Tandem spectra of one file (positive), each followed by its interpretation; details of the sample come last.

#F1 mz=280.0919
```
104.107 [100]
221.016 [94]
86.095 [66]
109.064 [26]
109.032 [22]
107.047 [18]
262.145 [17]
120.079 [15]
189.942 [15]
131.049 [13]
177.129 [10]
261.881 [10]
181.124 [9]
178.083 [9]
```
Tentatively Glycero-3-phosphocholine, C[N+](C)(C)CCOP(=O)([O-])OCC(O)CO (C8H20NO6P, [M+Na]+).

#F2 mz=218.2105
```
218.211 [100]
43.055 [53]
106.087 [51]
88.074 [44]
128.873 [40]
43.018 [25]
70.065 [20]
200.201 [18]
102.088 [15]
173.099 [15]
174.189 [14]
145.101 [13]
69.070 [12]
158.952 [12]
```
Ion C12H28NO2+, likely [M+H]+ of C12H27NO2; structure open.

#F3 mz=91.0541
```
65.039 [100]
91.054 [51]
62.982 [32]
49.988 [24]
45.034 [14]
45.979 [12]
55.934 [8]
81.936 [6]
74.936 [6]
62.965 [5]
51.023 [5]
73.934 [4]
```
Ion formula probably C7H7+. Possibly formed in the source.
Annotated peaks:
  m/z 51.023 C4H3+ (loss of C3H4)
  m/z 65.039 C5H5+ (loss of C2H2)
  m/z 91.054 precursor

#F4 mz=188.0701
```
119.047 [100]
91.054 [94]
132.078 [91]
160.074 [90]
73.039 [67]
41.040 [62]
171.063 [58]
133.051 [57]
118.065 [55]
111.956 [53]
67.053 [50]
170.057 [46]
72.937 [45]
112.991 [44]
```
Ion formula C11H10NO2+; adduct and structure open.

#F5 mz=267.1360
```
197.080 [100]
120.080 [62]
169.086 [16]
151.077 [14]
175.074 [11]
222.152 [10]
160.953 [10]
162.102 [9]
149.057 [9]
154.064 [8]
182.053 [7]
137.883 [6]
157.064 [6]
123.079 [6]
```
Fragments with one fitting formula: 162.102 C9H12N3+, 120.080 C8H10N+. Formula: undetermined. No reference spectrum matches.

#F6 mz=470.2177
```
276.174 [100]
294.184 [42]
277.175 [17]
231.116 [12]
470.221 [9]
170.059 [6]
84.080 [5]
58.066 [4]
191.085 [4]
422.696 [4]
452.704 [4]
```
Ion C26H32NO7+, likely [M+H]+ of C26H31NO7; structure open.
Annotated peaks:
  m/z 58.066 C3H8N+
  m/z 84.080 C5H10N+
  m/z 170.059 C11H8NO+
  m/z 191.085 C15H11+
  m/z 231.116 C18H15+
  m/z 276.174 C20H22N+
  m/z 294.184 C20H24NO+
  m/z 470.221 precursor
Chance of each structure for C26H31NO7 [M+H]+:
  18% CN(C)CCC=C1c2ccccc2CC(OC2OC(C(=O)O)C(O)C(O)C2O)c2ccccc21 (in silico)
  9% C[N+](C)(CCC=C1c2ccccc2CC(O)c2ccccc21)C1OC(C(=O)[O-])C(O)C(O)C1O
  73% none of these

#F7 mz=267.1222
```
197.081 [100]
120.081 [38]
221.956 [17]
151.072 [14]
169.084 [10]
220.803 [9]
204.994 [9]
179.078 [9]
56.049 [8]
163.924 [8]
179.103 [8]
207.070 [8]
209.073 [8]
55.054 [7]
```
Fragments with one fitting formula: 120.081 C8H10N+, 55.054 C4H7+. Formula: undetermined. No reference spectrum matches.

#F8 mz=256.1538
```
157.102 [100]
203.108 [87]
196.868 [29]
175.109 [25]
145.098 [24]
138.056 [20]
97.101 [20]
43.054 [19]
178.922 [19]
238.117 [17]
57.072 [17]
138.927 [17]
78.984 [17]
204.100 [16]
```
Ion formula probably C13H22NO4+.

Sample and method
Organism or sample type: Homo sapiens
Acquired on: 6545 Q-TOF LC/MS
Title: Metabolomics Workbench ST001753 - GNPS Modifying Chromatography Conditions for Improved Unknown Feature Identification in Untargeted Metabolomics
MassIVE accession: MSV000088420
